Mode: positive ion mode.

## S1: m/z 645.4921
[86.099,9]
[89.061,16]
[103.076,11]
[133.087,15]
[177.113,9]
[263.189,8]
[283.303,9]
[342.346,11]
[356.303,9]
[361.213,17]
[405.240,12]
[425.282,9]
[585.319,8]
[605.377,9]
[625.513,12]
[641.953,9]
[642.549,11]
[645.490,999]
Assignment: Tentative composition C34H70NaO9+. Another ion of the same compound would help confirm this. It comes off at 498 s.

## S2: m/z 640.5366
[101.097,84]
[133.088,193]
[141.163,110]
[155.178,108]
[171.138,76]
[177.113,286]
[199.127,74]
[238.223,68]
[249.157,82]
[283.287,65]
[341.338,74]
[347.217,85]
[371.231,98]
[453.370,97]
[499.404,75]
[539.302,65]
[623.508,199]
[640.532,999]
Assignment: Tentative composition C34H74NO9+. It comes off at 499 s.

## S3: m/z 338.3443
[83.087,15]
[95.086,28] C7H11+
[97.060,26]
[97.102,60] C7H13+
[109.101,19] C8H13+
[128.106,22] C7H14NO+
[155.143,13] C10H19O+ (C12H25N lost)
[191.180,16]
[195.171,16]
[197.192,13]
[226.218,49] C14H28NO+ (C8H16 lost)
[240.236,13]
[251.235,19]
[282.275,27]
[303.309,30]
[321.315,151] C22H41O+ (NH3 lost)
[322.324,58]
[338.343,999] C22H44NO+ precursor
Assignment: Likely formula C22H43NO ([M+H]+, ion C22H44NO+). This scan alone may not settle the call. (p = 0.81). It comes off at 500 s.

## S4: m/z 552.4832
[89.060,87]
[133.089,106]
[177.112,250]
[190.901,82]
[205.152,106]
[212.035,87]
[219.121,87]
[272.196,134]
[283.169,132]
[283.302,98]
[298.338,103]
[343.363,84]
[347.134,118]
[372.218,103]
[497.307,93]
[535.454,999] C30H63O7+ (NH3 lost)
[536.458,341]
[552.484,669] C30H66NO7+ precursor
Assignment: Tentative composition C30H66NO7+. (p = 0.56). It comes off at 501 s.
Candidates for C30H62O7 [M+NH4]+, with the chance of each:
CCCCCCCCCCCCCCCCCCOCCOCCOCCOCCOCCOCCO (0.32)
CCCCCCCCCCOCCOCCOCCOCCOCCOCCOCCCCCCCC (0.03)
something else (0.65)

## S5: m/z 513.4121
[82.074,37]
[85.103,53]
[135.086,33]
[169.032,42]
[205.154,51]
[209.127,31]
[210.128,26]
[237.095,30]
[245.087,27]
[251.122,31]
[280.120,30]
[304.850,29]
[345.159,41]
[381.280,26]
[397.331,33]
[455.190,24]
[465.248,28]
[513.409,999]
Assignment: Composition C28H58NaO6+; not identified further. Another ion of the same compound would help confirm this. It comes off at 502 s.

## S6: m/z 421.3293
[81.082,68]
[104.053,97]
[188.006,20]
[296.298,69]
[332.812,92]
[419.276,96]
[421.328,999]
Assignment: Tentative composition C26H45O4+. This scan alone may not settle the call. It comes off at 503 s.

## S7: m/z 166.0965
[124.087,191] C6H10N3+ (C2H2O lost)
[125.080,92]
[152.066,75]
[166.097,999] C8H12N3O+ precursor
Assignment: Likely formula C8H11N3O ([M+H]+, ion C8H12N3O+). This scan alone may not settle the call. (p = 0.77). It comes off at 507 s.
Candidates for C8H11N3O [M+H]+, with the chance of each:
N-(2,5-dimethylpyrimidin-4-yl)acetamide, CC(=O)Nc1nc(C)ncc1C (in silico) (0.06)
N-(2,6-dimethylpyrimidin-4-yl)acetamide, CC(=O)Nc1cc(C)nc(C)n1 (in silico) (0.04)
N-(4,6-dimethylpyrimidin-2-yl)acetamide, CC(=O)Nc1nc(C)cc(C)n1 (0.04)
something else (0.86)

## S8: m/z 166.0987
[83.065,7]
[124.087,144] C6H10N3+ (C2H2O lost)
[125.080,68]
[166.098,999] C8H12N3O+ precursor
Assignment: Tentative composition C8H12N3O+. This scan alone may not settle the call. (p = 0.52). It comes off at 516 s.
Candidates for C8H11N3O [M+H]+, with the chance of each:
N-(4,6-dimethylpyrimidin-2-yl)acetamide, CC(=O)Nc1nc(C)cc(C)n1 (0.16)
something else (0.84)

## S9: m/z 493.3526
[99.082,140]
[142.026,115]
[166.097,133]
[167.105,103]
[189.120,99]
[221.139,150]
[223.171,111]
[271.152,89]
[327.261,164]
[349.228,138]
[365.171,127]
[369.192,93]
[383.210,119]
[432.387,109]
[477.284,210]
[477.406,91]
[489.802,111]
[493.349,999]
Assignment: Tentative composition C27H50NaO6+. This scan alone may not settle the call. It comes off at 520 s.

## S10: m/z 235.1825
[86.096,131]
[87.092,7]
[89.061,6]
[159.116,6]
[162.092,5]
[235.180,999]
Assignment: Small ions: 87.092 C4H11N2+, 86.096 C5H12N+. Commonly read as 86.096 (leucine or isoleucine immonium), though other structures fit. It comes off at 521 s.

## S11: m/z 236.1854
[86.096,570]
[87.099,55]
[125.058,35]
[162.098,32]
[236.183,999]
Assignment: Likely formula C14H22N2O ([M+H]+, ion C14H23N2O+). What was isolated is the M+1 isotope of that ion. (p = 0.87). It comes off at 534 s.

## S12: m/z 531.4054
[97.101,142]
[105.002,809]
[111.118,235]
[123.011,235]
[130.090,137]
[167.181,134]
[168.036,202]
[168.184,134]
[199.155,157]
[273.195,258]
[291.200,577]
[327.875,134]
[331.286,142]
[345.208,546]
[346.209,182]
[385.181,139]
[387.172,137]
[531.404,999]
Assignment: Composition C30H59O5S+; not identified further. It comes off at 535 s.

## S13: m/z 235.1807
[86.097,104] C5H12N+ (C9H11NO lost)
[87.100,22]
[135.117,6] C10H15+ (C4H8N2O lost)
[190.013,6]
[235.181,999] C14H23N2O+ precursor
Assignment: Likely formula C14H22N2O ([M+H]+, ion C14H23N2O+). (p = 0.81). It comes off at 545 s.

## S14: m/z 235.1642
[86.097,999] C5H12N+ (C5H11NO4 lost)
[87.099,48]
[193.114,51]
[195.125,64]
Assignment: Tentative composition C10H23N2O4+. Class: Carboxylic acids and derivatives. (p = 0.54). It comes off at 548 s.

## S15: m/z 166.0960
[82.028,47] C4H4NO+ (C4H8N2 lost)
[120.079,27]
[124.088,317] C6H10N3+ (C2H2O lost)
[125.073,24]
[125.095,24]
[148.084,33]
[151.008,27]
[166.098,999] C8H12N3O+ precursor
Assignment: Likely formula C8H11N3O ([M+H]+, ion C8H12N3O+). (p = 0.83). It comes off at 556 s.

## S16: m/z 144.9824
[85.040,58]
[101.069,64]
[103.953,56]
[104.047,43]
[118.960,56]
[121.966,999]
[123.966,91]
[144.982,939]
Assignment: Reads as inorganic or metal-containing ion. (p = 0.80). It comes off at 564 s.

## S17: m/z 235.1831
[86.097,147] C5H12N+ (C9H11NO lost)
[87.101,21]
[87.977,8]
[168.038,6]
[181.051,7]
[210.919,8]
[218.070,6]
[235.181,999] C14H23N2O+ precursor
Assignment: Likely formula C14H22N2O ([M+H]+, ion C14H23N2O+). (p = 0.80). It comes off at 567 s.

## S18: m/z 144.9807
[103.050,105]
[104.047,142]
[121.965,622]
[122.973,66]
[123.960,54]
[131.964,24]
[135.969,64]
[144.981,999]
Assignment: Tentative composition C2H7ClO3P+. This scan alone may not settle the call. It comes off at 569 s.

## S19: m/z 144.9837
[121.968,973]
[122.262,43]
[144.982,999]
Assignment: Tentative composition C5H2N2NaS+. This scan alone may not settle the call. It comes off at 588 s.

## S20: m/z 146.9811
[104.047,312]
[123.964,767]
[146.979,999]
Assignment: Reads as inorganic or metal-containing ion. (p = 0.80). It comes off at 590 s.

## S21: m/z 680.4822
[251.058,91]
[307.112,182]
[327.083,322]
[328.086,88]
[383.142,401] C22H24O4P+
[384.148,106]
[439.202,319] C26H32O4P+
[495.266,726] C30H40O4P+ (C12H27N lost)
[496.266,209]
[551.339,395]
[552.337,165] C34H49O4P+•
[553.334,124] C33H48NO4P+•
[607.395,440] C38H56O4P+ (C4H11N lost)
[608.387,312] C37H55NO4P+ (C5H12 lost)
[609.413,78]
[663.452,999] C42H64O4P+ (NH3 lost)
[664.469,265]
[665.458,89]
Assignment: Tentative composition C42H67NO4P+. This scan alone may not settle the call. (p = 0.73). It comes off at 592 s.

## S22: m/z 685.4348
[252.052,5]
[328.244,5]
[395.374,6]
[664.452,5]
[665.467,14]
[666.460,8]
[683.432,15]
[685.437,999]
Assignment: Tentative composition C42H63NaO4P+. Another ion of the same compound would help confirm this. It comes off at 592 s.

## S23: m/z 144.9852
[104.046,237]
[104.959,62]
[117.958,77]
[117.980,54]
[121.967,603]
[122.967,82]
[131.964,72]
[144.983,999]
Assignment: Reads as inorganic or metal-containing ion. This scan alone may not settle the call. (p = 0.59). It comes off at 594 s.

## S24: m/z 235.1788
[86.097,102] C5H12N+ (C9H11NO lost)
[87.101,7]
[106.001,6]
[147.013,7]
[168.037,7]
[169.035,6]
[188.958,7]
[190.024,11]
[191.007,7]
[194.085,7]
[235.182,999] C14H23N2O+ precursor
Assignment: Likely formula C14H22N2O ([M+H]+, ion C14H23N2O+). This scan alone may not settle the call. (p = 0.91). It comes off at 595 s.

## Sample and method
Source: Homo sapiens
MS platform: maXis
Preparation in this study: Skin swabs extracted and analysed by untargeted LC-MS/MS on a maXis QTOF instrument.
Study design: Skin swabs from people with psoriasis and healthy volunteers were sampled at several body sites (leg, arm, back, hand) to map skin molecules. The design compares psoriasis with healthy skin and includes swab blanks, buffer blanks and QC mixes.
Clinical group: psoriasis
Material: skin swab
Project: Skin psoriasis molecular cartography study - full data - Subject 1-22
